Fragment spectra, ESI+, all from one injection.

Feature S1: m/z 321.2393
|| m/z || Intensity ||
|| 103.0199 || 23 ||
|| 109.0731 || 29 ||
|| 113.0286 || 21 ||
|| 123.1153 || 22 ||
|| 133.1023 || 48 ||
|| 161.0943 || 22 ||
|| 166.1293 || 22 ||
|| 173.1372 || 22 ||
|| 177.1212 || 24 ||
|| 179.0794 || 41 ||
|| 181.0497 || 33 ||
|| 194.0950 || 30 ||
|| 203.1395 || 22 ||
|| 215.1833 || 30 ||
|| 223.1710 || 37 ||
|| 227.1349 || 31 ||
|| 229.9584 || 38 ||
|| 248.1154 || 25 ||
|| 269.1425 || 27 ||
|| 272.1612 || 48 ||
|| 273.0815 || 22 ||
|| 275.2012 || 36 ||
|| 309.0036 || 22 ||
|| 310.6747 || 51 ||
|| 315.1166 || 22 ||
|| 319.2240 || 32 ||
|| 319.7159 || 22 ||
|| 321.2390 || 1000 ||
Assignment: The ion is C18H34NaO3+. This ion alone may not settle the call. Retention time: 444 s.

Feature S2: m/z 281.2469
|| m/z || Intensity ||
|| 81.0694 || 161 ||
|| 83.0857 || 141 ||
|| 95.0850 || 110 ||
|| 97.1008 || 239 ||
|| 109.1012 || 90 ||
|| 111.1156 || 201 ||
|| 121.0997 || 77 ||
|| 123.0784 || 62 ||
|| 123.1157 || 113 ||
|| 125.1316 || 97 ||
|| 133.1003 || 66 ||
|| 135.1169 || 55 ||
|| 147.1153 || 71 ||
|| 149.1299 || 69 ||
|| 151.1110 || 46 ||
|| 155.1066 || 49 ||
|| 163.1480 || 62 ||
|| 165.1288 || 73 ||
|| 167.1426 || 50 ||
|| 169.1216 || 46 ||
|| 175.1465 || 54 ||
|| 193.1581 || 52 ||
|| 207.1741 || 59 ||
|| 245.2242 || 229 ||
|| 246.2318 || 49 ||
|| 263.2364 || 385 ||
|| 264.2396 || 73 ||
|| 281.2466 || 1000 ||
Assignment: C18H33O2+; most likely C18H32O2 as [M+H]+. No structure assigned. Likely class: Fatty Acyls. Estimated probability 0.82. Retention time: 445 s.
Peak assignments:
  81.0694 C6H9+
  83.0857 C6H11+
  95.0850 C7H11+
  97.1008 C7H13+
  109.1012 C8H13+
  111.1156 C8H15+
  123.1157 C9H15+
  125.1316 C9H17+
  133.1003 C10H13+
  135.1169 C10H15+
  147.1153 C11H15+
  151.1110 C10H15O+
  155.1066 C9H15O2+
  163.1480 C12H19+
  167.1426 C11H19O+
  169.1216 C10H17O2+
  193.1581 C13H21O+ (loss of C5H12O)
  207.1741 C14H23O+ (loss of C4H10O)
  245.2242 C18H29+ (loss of 2 H2O)
  263.2364 C18H31O+ (loss of H2O)
  281.2466 C18H33O2+ precursor

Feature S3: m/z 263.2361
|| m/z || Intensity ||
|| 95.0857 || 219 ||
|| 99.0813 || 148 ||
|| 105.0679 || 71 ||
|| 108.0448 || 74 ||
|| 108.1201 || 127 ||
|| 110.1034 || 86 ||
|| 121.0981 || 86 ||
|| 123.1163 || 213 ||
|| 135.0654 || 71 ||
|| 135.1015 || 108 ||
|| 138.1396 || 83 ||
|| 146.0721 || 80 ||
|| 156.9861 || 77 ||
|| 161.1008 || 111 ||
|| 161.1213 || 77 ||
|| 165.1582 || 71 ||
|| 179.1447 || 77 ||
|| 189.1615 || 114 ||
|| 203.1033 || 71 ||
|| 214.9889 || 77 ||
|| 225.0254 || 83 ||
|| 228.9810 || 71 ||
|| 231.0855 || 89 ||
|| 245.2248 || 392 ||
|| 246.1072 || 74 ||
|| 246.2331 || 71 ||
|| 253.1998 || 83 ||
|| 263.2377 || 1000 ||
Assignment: Mass differences fit H2O to 245.2248. Low-mass fragments fit 123.1163 C9H15+, 95.0857 C7H11+. Retention time: 445 s.

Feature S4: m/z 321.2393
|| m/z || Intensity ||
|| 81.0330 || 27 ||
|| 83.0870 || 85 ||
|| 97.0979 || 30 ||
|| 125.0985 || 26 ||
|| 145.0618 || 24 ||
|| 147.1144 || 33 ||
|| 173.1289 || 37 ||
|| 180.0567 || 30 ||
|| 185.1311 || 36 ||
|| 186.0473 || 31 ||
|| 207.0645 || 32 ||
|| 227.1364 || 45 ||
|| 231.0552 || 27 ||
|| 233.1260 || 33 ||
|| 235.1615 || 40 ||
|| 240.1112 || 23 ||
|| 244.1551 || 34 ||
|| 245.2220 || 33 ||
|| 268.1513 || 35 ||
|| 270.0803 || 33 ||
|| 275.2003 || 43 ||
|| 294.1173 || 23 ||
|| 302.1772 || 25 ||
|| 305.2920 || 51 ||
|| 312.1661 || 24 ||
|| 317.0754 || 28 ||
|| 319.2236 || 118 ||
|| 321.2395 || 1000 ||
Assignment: The ion is C18H34NaO3+. This ion alone may not settle the call. Retention time: 445 s.

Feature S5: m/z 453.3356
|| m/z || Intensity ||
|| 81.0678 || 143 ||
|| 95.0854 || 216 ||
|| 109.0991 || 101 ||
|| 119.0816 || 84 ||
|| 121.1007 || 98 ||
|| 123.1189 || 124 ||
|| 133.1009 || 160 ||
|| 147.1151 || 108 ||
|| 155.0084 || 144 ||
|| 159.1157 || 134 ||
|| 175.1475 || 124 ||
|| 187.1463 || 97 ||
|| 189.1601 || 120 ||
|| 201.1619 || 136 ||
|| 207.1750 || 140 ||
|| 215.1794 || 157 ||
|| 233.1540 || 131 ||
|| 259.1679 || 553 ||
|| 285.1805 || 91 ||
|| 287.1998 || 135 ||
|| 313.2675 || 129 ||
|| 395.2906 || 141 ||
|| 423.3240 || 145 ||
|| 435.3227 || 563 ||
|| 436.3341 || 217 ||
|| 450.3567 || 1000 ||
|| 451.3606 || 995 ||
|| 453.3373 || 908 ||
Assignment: Ion formula probably C30H45O3+. A better scan would help confirm this. Retention time: 447 s.

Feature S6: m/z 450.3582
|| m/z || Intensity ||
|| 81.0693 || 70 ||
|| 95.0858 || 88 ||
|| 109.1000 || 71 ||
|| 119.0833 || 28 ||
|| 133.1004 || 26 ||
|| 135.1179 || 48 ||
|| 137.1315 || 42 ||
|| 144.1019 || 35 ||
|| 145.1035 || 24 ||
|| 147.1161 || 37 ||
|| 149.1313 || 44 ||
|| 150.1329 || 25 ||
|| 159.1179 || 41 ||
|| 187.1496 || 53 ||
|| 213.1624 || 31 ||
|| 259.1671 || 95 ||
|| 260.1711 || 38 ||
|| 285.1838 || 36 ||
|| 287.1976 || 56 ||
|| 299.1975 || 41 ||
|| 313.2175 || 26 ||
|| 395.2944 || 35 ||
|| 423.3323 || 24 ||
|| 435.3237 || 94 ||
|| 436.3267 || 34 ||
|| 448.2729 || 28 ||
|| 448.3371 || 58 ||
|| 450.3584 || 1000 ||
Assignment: Ion formula probably C27H48NO4+. A better scan would help confirm this. Retention time: 447 s.

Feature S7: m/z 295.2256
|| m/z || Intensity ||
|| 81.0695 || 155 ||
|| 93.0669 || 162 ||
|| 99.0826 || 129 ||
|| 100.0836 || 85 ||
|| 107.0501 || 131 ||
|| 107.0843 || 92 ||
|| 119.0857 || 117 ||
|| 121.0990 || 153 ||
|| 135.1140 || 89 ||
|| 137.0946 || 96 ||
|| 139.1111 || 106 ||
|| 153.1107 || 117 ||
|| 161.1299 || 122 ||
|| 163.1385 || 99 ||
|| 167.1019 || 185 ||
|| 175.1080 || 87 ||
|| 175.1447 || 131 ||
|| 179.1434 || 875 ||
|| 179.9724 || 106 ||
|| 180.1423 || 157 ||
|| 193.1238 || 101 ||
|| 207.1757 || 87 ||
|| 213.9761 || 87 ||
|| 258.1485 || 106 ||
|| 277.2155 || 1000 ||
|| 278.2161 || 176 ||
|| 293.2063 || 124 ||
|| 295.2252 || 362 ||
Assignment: A weak lead: FA 18:3;O, C18H30O3, [M+H]+. Retention time: 448 s.

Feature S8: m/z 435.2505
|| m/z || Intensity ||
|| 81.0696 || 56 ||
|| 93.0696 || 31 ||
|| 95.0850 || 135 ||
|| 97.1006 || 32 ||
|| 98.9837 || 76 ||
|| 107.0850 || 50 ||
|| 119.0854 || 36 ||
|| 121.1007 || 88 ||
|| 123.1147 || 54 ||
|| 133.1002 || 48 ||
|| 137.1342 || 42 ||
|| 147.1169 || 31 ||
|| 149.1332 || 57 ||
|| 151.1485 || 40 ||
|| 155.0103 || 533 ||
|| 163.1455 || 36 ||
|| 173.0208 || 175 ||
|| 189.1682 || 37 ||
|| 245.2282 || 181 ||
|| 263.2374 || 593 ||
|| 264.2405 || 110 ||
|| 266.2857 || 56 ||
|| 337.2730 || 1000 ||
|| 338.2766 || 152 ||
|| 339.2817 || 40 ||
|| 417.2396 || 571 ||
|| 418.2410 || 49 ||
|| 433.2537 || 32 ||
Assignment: A weak lead: LPA 18:2, C21H39O7P, [M+H]+. Estimated probability 0.54. Retention time: 450 s.
Peak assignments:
  81.0696 C6H9+
  95.0850 C7H11+
  98.9837 H4O4P+
  107.0850 C8H11+
  121.1007 C9H13+
  133.1002 C10H13+
  151.1485 C11H19+
  155.0103 C3H8O5P+
  173.0208 C3H10O6P+
  337.2730 C21H37O3+ (loss of H3PO4)
  417.2396 C21H38O6P+ (loss of H2O)

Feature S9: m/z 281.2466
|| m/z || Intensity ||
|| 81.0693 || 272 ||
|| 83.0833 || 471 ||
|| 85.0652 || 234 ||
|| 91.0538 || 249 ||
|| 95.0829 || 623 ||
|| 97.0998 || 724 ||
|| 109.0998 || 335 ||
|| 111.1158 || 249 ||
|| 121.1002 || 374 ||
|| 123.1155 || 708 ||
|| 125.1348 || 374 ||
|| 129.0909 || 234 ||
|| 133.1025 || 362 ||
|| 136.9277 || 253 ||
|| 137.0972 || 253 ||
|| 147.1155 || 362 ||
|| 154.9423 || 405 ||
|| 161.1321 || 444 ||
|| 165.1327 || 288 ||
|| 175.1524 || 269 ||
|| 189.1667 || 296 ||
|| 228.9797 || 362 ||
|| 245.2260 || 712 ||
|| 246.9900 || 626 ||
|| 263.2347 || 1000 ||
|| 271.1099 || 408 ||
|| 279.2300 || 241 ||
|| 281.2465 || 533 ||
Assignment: The ion is C18H33O2+. Retention time: 453 s.

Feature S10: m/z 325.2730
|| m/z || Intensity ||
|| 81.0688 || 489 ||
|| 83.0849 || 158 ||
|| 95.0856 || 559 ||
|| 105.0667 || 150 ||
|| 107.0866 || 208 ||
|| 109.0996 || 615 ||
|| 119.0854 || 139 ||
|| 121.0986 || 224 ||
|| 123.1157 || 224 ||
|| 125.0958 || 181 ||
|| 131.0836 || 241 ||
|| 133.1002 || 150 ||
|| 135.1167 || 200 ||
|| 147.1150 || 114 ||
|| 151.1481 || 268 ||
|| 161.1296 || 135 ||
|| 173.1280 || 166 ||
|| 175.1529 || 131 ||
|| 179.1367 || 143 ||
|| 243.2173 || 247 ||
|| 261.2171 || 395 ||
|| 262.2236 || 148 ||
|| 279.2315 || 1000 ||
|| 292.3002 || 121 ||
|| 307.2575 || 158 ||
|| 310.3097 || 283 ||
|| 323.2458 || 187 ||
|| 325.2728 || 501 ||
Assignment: The ion is C20H37O3+. A better scan would help confirm this. Retention time: 454 s.

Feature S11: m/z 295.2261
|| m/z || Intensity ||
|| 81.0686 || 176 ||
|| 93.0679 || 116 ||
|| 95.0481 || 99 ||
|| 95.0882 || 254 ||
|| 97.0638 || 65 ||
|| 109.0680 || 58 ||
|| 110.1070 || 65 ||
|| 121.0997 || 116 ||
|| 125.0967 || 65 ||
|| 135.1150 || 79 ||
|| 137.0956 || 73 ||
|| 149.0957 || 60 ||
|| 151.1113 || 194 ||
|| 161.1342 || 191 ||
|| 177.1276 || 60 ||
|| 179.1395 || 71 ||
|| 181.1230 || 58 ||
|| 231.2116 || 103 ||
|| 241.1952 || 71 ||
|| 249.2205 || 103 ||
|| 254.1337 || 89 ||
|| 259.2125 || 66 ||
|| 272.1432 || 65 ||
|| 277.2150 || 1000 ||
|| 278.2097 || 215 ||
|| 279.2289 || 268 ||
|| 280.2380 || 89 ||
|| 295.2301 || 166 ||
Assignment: The ion is C18H31O3+. Retention time: 454 s.

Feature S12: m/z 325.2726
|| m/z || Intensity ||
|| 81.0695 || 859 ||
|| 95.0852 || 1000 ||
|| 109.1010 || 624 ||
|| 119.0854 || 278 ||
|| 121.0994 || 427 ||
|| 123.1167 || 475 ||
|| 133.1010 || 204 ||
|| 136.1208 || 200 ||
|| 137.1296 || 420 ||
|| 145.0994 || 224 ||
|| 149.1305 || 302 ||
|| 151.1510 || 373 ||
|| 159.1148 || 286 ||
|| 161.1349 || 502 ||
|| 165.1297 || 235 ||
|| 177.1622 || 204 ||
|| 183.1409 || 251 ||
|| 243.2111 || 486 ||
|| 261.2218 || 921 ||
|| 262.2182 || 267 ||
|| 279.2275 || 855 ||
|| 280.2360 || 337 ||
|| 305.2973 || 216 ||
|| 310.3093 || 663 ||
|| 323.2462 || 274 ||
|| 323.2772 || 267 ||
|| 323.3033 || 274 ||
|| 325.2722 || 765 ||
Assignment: The ion is C20H37O3+. A better scan would help confirm this. Much of the strong signal is not assigned to this ion. Retention time: 455 s.

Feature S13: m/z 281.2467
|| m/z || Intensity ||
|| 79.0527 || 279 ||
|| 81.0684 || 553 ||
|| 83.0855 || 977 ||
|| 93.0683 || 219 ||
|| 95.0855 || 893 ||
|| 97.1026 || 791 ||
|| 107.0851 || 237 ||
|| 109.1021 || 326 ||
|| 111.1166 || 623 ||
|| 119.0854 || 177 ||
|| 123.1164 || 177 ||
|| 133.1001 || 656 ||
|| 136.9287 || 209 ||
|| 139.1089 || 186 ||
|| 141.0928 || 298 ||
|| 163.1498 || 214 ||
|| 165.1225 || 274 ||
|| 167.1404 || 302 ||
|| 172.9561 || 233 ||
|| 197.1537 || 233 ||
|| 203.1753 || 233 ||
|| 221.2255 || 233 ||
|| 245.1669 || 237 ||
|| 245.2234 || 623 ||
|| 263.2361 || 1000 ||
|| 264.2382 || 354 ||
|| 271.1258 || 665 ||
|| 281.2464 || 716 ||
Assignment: The ion is C18H33O2+. Retention time: 455 s.

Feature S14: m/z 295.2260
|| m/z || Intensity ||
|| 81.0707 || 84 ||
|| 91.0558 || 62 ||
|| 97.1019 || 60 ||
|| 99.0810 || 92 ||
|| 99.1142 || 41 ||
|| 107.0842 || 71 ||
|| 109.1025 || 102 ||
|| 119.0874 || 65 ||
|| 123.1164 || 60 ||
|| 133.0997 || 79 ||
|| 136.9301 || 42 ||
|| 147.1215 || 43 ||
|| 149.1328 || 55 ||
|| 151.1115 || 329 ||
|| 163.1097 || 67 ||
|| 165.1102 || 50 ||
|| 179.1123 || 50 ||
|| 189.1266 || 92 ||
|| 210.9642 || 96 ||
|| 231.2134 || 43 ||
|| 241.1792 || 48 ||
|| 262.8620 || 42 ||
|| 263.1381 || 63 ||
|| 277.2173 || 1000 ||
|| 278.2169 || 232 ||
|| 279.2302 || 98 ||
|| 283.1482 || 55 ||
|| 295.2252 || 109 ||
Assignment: The ion is C18H31O3+. Retention time: 455 s.

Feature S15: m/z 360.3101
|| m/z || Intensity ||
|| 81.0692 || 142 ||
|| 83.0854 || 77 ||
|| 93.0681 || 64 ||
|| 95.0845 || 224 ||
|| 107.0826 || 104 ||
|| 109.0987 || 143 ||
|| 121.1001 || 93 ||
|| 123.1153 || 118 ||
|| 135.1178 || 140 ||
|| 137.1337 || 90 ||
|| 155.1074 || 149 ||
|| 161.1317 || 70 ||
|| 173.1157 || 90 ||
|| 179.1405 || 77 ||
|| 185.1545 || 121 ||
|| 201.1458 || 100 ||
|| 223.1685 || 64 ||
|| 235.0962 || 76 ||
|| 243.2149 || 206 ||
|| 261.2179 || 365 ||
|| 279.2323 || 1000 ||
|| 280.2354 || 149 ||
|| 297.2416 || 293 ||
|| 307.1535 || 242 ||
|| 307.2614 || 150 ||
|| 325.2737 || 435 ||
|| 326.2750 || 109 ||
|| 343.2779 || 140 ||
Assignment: Ion formula probably C20H42NO4+. This ion alone may not settle the call. Retention time: 456 s.

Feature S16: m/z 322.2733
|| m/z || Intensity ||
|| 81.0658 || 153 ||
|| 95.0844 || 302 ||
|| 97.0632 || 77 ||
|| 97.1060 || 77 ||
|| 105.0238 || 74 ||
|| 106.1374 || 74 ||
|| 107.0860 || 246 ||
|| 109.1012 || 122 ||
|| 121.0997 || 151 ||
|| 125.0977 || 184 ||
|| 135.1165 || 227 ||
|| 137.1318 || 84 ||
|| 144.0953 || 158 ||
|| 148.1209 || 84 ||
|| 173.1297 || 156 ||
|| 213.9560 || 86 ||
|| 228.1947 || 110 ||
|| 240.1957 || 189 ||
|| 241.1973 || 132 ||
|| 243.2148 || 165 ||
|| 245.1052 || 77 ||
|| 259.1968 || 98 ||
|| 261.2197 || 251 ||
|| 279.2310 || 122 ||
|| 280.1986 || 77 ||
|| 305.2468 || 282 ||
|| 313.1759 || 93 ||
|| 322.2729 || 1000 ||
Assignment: C20H36NO2+; most likely C20H35NO2 as [M+H]+. No structure assigned. Retention time: 456 s.

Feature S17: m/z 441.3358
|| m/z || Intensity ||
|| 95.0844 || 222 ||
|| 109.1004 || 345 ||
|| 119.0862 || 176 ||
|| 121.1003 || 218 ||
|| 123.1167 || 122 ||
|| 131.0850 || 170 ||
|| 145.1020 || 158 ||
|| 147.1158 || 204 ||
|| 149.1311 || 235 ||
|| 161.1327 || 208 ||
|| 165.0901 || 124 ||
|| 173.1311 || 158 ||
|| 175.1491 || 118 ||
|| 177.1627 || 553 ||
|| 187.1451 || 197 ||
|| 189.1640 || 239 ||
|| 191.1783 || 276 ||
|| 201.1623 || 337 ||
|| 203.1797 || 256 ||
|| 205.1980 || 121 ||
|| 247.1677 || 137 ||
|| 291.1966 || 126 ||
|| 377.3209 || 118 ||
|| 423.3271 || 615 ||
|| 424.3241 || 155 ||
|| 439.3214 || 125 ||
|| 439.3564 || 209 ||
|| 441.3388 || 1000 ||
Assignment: Mass differences fit CH2O2 + H2O to 377.3209. Low-mass fragments fit 173.1311 C13H17+, 149.1311 C11H17+, 147.1158 C11H15+, 131.0850 C10H11+, 123.1167 C9H15+, 121.1003 C9H13+, 109.1004 C8H13+, 95.0844 C7H11+. Retention time: 457 s.

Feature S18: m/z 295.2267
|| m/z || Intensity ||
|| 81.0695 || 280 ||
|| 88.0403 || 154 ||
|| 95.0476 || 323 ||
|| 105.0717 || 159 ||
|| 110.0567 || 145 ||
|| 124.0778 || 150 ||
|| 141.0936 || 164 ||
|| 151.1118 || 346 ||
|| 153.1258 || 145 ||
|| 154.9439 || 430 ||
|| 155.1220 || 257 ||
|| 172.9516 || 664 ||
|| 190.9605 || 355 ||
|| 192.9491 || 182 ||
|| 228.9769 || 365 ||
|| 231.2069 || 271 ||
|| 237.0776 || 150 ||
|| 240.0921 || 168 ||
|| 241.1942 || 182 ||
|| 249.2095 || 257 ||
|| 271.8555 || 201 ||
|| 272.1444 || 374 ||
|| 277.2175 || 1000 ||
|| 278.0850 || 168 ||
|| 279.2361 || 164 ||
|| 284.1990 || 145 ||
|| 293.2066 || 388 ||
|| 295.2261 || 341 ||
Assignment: Ion formula probably C18H31O3+. Much of the strong signal is not assigned to this ion. Retention time: 457 s.

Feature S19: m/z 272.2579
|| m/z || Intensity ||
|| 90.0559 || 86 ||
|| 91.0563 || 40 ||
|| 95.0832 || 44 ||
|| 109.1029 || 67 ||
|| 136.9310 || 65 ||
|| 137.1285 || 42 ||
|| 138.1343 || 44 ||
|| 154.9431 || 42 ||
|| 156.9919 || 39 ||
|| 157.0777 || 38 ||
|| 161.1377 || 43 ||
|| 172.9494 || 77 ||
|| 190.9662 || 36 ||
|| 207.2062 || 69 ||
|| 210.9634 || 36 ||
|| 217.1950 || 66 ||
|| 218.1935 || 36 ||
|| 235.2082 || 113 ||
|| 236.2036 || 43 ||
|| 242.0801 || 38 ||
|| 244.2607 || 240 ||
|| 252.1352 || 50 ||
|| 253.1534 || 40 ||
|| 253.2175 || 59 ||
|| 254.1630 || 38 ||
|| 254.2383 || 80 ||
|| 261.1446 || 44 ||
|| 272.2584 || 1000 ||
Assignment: Ion formula probably C16H34NO2+. Retention time: 458 s.

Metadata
Organism: Mus musculus
Instrument: maXis
Study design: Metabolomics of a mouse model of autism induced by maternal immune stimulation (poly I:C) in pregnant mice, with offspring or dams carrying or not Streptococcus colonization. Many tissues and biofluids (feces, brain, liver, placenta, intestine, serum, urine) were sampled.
Sample: material: feces; treatment: saline, Streptococcus
Project: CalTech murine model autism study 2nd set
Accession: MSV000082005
